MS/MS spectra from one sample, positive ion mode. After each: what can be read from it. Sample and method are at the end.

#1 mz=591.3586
strong (>30%): 89.060 [C4H9O2+ (piece *CCOCCO)] 133.085 [C6H13O3+ (piece *CCOCCOCCO)] 177.110
medium (5-30%): 591.352 [precursor] 221.136 135.095 87.045 428.931 107.068 134.086 175.095 523.008 290.130 283.175 [C12H27O7+ (piece *OCCOCCOCCOCCOCCOCCO)]
ID: [M+H]+ of C26H54O14, probably HO-PEG13-OH, OCCOCCOCCOCCOCCOCCOCCOCCOCCOCCOCCOCCOCCO. A better scan would help confirm this. (p = 0.78). RT 1.8 min.
Chance of each structure for C26H54O14 [M+H]+: 78% HO-PEG13-OH, OCCOCCOCCOCCOCCOCCOCCOCCOCCOCCOCCOCCOCCO | 22% not listed

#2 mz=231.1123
strong (>30%): 158.095 [C11H12N+ (loss of C2H3NO2)] 143.072 [C10H9N+•] 231.115 [precursor]
medium (5-30%): 214.086 [C13H12NO2+ (loss of NH3)] 168.081 [C12H10N+ (loss of CH5NO2)] 188.068 141.068 159.094 167.068 144.077 93.054 154.067 178.980 147.066
ID: [M+H]+ of C13H14N2O2; best candidate, uncertain: Tetrahydroharman-3-carboxylic acid, CC1NC(C(=O)O)Cc2c1[nH]c1ccccc21. Likely class: Harmala alkaloids. A better scan would help confirm this. (p = 0.70). RT 1.2 min.
Chance of each structure for C13H14N2O2 [M+H]+: 70% Tetrahydroharman-3-carboxylic acid, CC1NC(C(=O)O)Cc2c1[nH]c1ccccc21 | 30% not listed

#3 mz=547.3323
strong (>30%): 133.086 [C6H13O3+] 89.059 [C4H9O2+] 177.112 [C8H17O4+]
medium (5-30%): 547.329 [precursor] 87.044 [C4H7O2+] 134.090
weak (<5%): 221.138 [C10H21O5+] 107.072 131.071 175.093 283.172 459.278 178.114
ID: [M+H]+ of C24H50O13; best candidate, uncertain: dodecaethylene glycol, OCCOCCOCCOCCOCCOCCOCCOCCOCCOCCOCCOCCO. Likely class: Organooxygen compounds. (p = 0.70). RT 1.4 min.
Chance of each structure for C24H50O13 [M+H]+: 70% dodecaethylene glycol, OCCOCCOCCOCCOCCOCCOCCOCCOCCOCCOCCOCCO | 30% not listed

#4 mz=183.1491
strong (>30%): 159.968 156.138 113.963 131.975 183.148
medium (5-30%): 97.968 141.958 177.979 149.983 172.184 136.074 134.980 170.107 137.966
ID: Ion C10H19N2O+, likely [M+H]+ of C10H18N2O; structure open. Some main peaks are unassigned, so the spectrum may be mixed. RT 1.8 min.

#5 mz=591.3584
strong (>30%): 133.085 [C6H13O3+ (piece *CCOCCOCCO)] 177.110 89.059 [C4H9O2+ (piece *CCOCCO)]
medium (5-30%): 265.165 [C12H25O6+ (piece *CCOCCOCCOCCOCCOCCO)] 221.141 87.045 364.754 121.028 [C7H5O2+] 138.052 424.095 407.982 525.085 589.252 196.125
ID: [M+H]+ of C26H54O14, probably HO-PEG13-OH, OCCOCCOCCOCCOCCOCCOCCOCCOCCOCCOCCOCCOCCO. Likely class: Organooxygen compounds. (p = 0.85). RT 1.7 min.
Chance of each structure for C26H54O14 [M+H]+: 85% HO-PEG13-OH, OCCOCCOCCOCCOCCOCCOCCOCCOCCOCCOCCOCCOCCO | 15% not listed

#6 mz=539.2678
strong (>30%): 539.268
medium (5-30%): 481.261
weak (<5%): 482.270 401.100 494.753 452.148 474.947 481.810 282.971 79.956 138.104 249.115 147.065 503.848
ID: Low-mass fragments fit 147.065 C6H11O4+. Formula candidates: C28H43O8S+ (score 0.08, explains 48%). RT 1.2 min.

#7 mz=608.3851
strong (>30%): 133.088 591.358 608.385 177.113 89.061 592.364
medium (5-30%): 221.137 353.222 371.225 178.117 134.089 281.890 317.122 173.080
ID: Composition C26H58NO14+; not identified further. A better scan would help confirm this. RT 1.9 min.

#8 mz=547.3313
strong (>30%): 133.085 89.060 [C4H9O2+] 177.112 [C8H17O4+]
medium (5-30%): 547.333 [precursor] 503.297 221.141 131.072 178.111 87.043 [C4H7O2+]
weak (<5%): 460.202 172.073 175.096 [C8H15O4+] 459.289 135.098
ID: Composition C24H51O13+; not identified further. A better scan would help confirm this. (p = 0.97). RT 1.2 min.

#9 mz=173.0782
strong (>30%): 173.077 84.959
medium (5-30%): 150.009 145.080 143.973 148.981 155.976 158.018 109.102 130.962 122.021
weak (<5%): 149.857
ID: Tentative composition C6H14NaO4+. This ion alone may not settle the call. RT 1.7 min.

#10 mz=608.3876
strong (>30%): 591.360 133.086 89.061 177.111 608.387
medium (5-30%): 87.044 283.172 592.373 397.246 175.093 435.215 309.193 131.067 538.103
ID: Neutral losses: NH3 to 591.360. Low-mass fragments fit 133.086 C6H13O3+, 87.044 C4H7O2+. RT 1.8 min.

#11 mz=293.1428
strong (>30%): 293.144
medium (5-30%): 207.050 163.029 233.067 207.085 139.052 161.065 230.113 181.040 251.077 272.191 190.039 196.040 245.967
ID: Unassigned. RT 1.5 min.

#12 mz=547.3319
strong (>30%): 89.060 [C4H9O2+] 133.085 [C6H13O3+] 177.112 [C8H17O4+]
medium (5-30%): 547.333 [precursor] 221.140 87.045 [C4H7O2+] 175.097 [C8H15O4+]
weak (<5%): 107.071 [C4H11O3+] 134.089 179.128 265.165 222.145 131.072 178.117
ID: [M+H]+ of C24H50O13; best candidate, uncertain: dodecaethylene glycol, OCCOCCOCCOCCOCCOCCOCCOCCOCCOCCOCCOCCO. (p = 0.69). RT 1.4 min.
Chance of each structure for C24H50O13 [M+H]+: 69% dodecaethylene glycol, OCCOCCOCCOCCOCCOCCOCCOCCOCCOCCOCCOCCO | 31% not listed

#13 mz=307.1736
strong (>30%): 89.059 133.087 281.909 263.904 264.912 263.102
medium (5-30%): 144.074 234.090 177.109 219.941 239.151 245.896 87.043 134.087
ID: Low-mass fragments fit 89.059 C4H9O2+, 87.043 C4H7O2+. RT 2.0 min.

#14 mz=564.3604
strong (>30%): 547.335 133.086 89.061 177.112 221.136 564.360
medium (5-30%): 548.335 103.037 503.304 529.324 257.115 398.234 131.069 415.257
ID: Composition C24H54NO13+; not identified further. A better scan would help confirm this. RT 1.4 min.

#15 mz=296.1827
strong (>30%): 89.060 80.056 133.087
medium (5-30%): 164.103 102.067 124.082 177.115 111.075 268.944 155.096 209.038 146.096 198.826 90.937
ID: Low-mass fragments fit 89.060 C4H9O2+. RT 1.9 min.

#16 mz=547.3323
strong (>30%): 133.086 [C6H13O3+] 89.059 [C4H9O2+] 177.112 [C8H17O4+]
medium (5-30%): 221.135 131.070 [C6H11O3+] 503.305 [C22H47O12+ (loss of C2H4O)] 175.096 [C8H15O4+] 117.088 87.043 [C4H7O2+] 459.270 265.164 [C12H25O6+]
weak (<5%): 148.041 371.237 155.009
ID: [M+H]+ of C24H50O13; best candidate, uncertain: dodecaethylene glycol, OCCOCCOCCOCCOCCOCCOCCOCCOCCOCCOCCOCCO. Likely class: Organooxygen compounds. (p = 0.68). RT 1.3 min.
Chance of each structure for C24H50O13 [M+H]+: 68% dodecaethylene glycol, OCCOCCOCCOCCOCCOCCOCCOCCOCCOCCOCCOCCO | 32% not listed

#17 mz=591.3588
strong (>30%): 133.084 89.060 [C4H9O2+] 177.112 [C8H17O4+]
medium (5-30%): 221.139 [C10H21O5+] 90.060 327.206 87.047 239.149 [C10H23O6+] 442.322 591.359 [precursor] 503.886 354.248 177.055 147.092
ID: Composition C26H55O14+; not identified further. A better scan would help confirm this. (p = 0.96). RT 1.7 min.

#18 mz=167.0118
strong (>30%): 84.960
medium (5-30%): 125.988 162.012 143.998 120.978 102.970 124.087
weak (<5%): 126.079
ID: Probably not a sample metabolite as such: manganese adduct ion, MnC6H10NO+. (p = 0.63). RT 2.0 min.

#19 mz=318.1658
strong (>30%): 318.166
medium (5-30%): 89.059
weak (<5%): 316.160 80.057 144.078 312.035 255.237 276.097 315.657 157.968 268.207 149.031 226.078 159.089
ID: Low-mass fragments fit 89.059 C4H9O2+. RT 1.9 min.

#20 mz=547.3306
strong (>30%): 133.085 [C6H13O3+] 89.059 [C4H9O2+] 177.112 [C8H17O4+]
medium (5-30%): 547.335 [precursor] 221.138 [C10H21O5+] 131.069 [C6H11O3+] 87.044 [C4H7O2+]
weak (<5%): 178.114 107.069 [C4H11O3+] 90.063 134.088 503.297 265.164 175.095
ID: [M+H]+ of C24H50O13; best candidate, uncertain: dodecaethylene glycol, OCCOCCOCCOCCOCCOCCOCCOCCOCCOCCOCCOCCO. (p = 0.70). RT 1.4 min.
Chance of each structure for C24H50O13 [M+H]+: 70% dodecaethylene glycol, OCCOCCOCCOCCOCCOCCOCCOCCOCCOCCOCCOCCO | 30% not listed

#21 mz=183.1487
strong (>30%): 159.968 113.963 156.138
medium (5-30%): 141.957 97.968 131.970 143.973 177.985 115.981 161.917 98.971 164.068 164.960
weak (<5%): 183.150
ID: Ion C10H19N2O+, likely [M+H]+ of C10H18N2O; structure open. Some main peaks are unassigned, so the spectrum may be mixed. RT 2.1 min.

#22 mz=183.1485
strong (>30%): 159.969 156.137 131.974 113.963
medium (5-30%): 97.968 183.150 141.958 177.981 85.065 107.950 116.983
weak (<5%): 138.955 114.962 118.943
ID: Ion C10H19N2O+, likely [M+H]+ of C10H18N2O; structure open. Some main peaks are unassigned, so the spectrum may be mixed. RT 1.9 min.

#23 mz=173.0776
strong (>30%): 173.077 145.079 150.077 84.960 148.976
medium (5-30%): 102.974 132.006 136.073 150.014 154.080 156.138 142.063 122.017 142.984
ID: Unknown. RT 1.6 min.

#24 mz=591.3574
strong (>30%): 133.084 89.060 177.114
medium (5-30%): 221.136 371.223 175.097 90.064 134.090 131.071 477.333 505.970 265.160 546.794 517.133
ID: Composition C26H55O14+; not identified further. A better scan would help confirm this. Some main peaks are unassigned, so the spectrum may be mixed. RT 1.8 min.

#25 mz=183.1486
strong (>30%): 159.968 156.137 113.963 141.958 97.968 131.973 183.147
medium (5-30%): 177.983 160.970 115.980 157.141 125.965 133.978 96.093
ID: Composition C10H19N2O+; not identified further. A better scan would help confirm this. Some main peaks are unassigned, so the spectrum may be mixed. RT 1.8 min.

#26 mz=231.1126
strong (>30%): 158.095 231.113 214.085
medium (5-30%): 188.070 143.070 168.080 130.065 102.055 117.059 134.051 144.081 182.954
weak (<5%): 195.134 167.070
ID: Composition C13H15N2O2+; not identified further. RT 1.2 min.

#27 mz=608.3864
strong (>30%): 591.357 [C26H55O14+ (loss of NH3)] 608.385 [precursor] 133.085 [C6H13O3+ (piece *CCOCCOCCO)] 89.060 [C4H9O2+ (piece *CCOCCO)] 177.112 [C8H17O4+ (piece *CCOCCOCCOCCO)]
medium (5-30%): 592.362 221.137 265.163 87.043 175.093 397.241 131.069 [C6H11O3+] 222.136 283.173
ID: [M+NH4]+ of C26H54O14, probably HO-PEG13-OH, OCCOCCOCCOCCOCCOCCOCCOCCOCCOCCOCCOCCOCCO. A better scan would help confirm this. (p = 0.88). RT 1.9 min.
Chance of each structure for C26H54O14 [M+NH4]+: 88% HO-PEG13-OH, OCCOCCOCCOCCOCCOCCOCCOCCOCCOCCOCCOCCOCCO | 12% not listed

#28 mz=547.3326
strong (>30%): 133.085 89.060 [C4H9O2+] 177.111 [C8H17O4+]
medium (5-30%): 547.333 [precursor] 503.318 221.137 415.261
weak (<5%): 434.220 396.344 131.068 265.163 459.277 530.843 135.045
ID: Composition C24H51O13+; not identified further. A better scan would help confirm this. (p = 0.97). RT 1.2 min.

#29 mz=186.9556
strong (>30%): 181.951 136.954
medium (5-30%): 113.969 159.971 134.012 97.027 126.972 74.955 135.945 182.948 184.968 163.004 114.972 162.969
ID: Reads as inorganic or metal-containing ion. (p = 0.65). RT 2.0 min.

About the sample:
Species: Homo sapiens
Instrument: maXis
Extract: 90% ethanol
Material: feces (swab extract)
Data set: AMG 500 09202016
Keywords: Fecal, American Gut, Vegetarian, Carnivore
